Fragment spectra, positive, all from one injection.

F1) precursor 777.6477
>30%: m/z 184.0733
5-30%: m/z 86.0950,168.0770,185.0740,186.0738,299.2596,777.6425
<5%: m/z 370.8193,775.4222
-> A weak lead: PC O-35:1, C43H86NO7P, [M+NH4]+. Retention time: 892 s.
Peak assignments: 168.0770 C5H15NO3P+; 184.0733 C5H15NO4P+; 777.6425 C43H90N2O7P+ precursor

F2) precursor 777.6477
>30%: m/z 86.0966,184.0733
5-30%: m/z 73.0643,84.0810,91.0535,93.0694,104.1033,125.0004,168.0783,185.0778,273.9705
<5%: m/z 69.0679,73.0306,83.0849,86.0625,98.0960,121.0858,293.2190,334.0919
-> A weak lead: PC O-35:1, C43H86NO7P, [M+NH4]+. Retention time: 892 s.
Peak assignments: 73.0643 C4H9O+; 83.0849 C6H11+; 84.0810 C5H10N+; 86.0966 C5H12N+; 91.0535 C7H7+; 93.0694 C7H9+; 121.0858 C5H13O3+; 125.0004 C2H6O4P+; 168.0783 C5H15NO3P+; 184.0733 C5H15NO4P+

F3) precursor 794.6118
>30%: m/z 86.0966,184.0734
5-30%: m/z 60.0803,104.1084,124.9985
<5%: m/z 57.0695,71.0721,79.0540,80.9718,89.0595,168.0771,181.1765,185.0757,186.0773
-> Low-mass fragments fit 86.0966 C5H12N+, 60.0803 C3H10N+. Formula: undetermined. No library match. Retention time: 893 s.

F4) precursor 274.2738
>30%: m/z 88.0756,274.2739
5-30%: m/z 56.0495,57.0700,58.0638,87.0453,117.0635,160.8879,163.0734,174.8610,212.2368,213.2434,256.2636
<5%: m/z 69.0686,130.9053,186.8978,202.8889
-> Ion formula C16H36NO2+; adduct and structure open. Retention time: 894 s.
Possible structures (probability): Palmitic acid, CCCCCCCCCCCCCCCC(=O)O as [M+NH4]+ 30%; Lauryldiethanolamine, CCCCCCCCCCCCN(CCO)CCO as [M+H]+ 5%; other 65%
Peak assignments: 56.0495 C3H6N+; 57.0700 C4H9+; 88.0756 C4H10NO+; 212.2368 C14H30N+ (C2H6O2 lost); 256.2636 C16H34NO+ (H2O lost); 274.2739 C16H36NO2+ precursor

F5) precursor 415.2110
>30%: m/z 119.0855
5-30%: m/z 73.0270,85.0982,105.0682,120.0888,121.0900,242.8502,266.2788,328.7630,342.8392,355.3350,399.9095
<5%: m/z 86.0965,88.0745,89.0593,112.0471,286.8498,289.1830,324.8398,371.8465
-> Ion formula probably C24H31O6+. Retention time: 895 s.
Peak assignments: 119.0855 C9H11+

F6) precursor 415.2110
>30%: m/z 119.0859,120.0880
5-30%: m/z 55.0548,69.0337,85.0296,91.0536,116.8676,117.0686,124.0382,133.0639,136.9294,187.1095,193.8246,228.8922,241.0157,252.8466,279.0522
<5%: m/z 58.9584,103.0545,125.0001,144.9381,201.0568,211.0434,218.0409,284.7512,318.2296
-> Likely formula C24H30O6 ([M+H]+, ion C24H31O6+). Retention time: 895 s.
Peak assignments: 55.0548 C4H7+; 69.0337 C4H5O+; 91.0536 C7H7+; 103.0545 C8H7+; 117.0686 C9H9+; 119.0859 C9H11+; 133.0639 C9H9O+

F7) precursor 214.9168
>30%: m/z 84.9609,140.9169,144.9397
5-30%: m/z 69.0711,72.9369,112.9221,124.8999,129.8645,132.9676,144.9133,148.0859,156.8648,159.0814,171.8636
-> Likely inorganic or metal-containing ion. Retention time: 895 s.

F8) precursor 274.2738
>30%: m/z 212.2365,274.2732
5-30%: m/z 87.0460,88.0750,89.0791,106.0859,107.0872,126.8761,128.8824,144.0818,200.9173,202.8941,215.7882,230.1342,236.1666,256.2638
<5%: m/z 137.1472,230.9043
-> Ion formula C16H36NO2+; adduct and structure open. Retention time: 896 s.

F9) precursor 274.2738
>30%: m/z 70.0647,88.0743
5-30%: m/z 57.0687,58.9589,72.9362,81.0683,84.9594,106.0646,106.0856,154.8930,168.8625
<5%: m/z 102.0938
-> Likely formula C16H35NO2 ([M+H]+, ion C16H36NO2+). Retention time: 896 s.

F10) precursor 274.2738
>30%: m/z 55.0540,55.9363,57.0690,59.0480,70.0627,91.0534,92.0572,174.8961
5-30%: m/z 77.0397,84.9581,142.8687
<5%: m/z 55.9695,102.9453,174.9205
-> Ion formula C16H36NO2+; adduct and structure open. Retention time: 897 s.

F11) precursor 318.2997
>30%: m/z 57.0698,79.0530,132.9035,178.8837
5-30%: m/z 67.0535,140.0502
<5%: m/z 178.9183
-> Ion formula probably C18H40NO3+. Retention time: 897 s.
Possible structures for C18H36O3 [M+NH4]+ (probability): 2-hydroxyoctadecanoate, CCCCCCCCCCCCCCCCC(O)C(=O)O 30%; [(2S,5S)-5-(dodecoxymethyl)oxolan-2-yl]methanol, CCCCCCCCCCCCOCC1CCC(CO)O1 5%; other 65%
Peak assignments: 57.0698 C4H9+; 67.0535 C5H7+; 79.0530 C6H7+

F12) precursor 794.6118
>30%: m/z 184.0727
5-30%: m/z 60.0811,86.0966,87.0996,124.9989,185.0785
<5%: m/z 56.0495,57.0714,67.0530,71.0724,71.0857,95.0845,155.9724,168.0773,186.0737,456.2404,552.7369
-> Low-mass fragments fit 86.0966 C5H12N+, 60.0811 C3H10N+. Formula: undetermined. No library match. Retention time: 899 s.

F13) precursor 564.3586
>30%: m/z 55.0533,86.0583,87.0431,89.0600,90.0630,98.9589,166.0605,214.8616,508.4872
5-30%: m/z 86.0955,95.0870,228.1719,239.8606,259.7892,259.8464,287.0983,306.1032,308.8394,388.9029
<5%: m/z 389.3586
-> Ion formula probably C24H54NO13+. Some main peaks are unassigned, so the spectrum may be mixed. Retention time: 900 s.

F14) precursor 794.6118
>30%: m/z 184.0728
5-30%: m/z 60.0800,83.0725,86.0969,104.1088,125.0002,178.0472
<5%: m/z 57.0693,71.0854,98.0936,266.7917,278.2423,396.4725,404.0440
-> Low-mass fragments fit 86.0969 C5H12N+, 60.0800 C3H10N+. Formula: undetermined. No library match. Retention time: 901 s.

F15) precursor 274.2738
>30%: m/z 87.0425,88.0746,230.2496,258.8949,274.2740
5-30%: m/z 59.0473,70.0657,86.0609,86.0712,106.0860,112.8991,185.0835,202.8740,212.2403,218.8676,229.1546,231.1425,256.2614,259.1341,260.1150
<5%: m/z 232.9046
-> Ion formula C16H36NO2+; adduct and structure open. Retention time: 901 s.

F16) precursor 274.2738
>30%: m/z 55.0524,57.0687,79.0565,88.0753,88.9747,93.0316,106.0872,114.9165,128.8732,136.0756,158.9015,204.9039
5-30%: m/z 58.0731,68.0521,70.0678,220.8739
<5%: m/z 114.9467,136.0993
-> Ion formula probably C16H36NO2+. Some main peaks are unassigned, so the spectrum may be mixed. Retention time: 901 s.

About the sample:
Sample origin: Tunicata
Instrument: 6545 Q-TOF LC/MS
Preparation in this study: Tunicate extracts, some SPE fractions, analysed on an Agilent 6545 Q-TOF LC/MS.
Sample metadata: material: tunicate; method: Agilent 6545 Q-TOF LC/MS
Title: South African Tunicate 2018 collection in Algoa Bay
